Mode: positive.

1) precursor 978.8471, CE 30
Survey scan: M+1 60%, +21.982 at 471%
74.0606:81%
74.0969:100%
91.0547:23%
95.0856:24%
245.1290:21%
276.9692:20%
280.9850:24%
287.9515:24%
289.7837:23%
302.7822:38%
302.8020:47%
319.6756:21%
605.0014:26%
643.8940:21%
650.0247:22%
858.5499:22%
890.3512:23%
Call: Ion formula probably C63H112NO6+. Much of the strong signal is not assigned to this ion. Retention 1204 s.

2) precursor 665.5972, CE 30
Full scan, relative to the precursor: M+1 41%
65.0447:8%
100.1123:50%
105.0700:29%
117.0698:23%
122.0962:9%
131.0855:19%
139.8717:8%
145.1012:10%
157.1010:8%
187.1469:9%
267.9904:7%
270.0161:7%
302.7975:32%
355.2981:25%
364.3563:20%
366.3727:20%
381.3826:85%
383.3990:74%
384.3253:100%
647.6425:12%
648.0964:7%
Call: Formula: undetermined. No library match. Retention 1205 s.

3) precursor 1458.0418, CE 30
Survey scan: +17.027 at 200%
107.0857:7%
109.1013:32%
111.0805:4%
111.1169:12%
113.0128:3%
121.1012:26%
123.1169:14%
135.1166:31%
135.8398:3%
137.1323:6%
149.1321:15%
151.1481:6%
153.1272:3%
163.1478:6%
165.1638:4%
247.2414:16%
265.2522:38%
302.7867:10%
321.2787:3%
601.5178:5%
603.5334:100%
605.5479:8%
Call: Composition C81H151O17P2+; not identified further. Retention 1205 s.

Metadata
Acquired on: Thermo Q Exactive HF-X Orbitrap
Sample metadata: run type: pooled QC; method: data-dependent MS2, positive mode; chromatography: Reversed phase; Thermo Accucore C30 (150 x 2.1mm,2.6um); material: Hep3B Cells
Project: Hep3B PNPLA3 wild type and PNPLA3(I148M) lipidomics
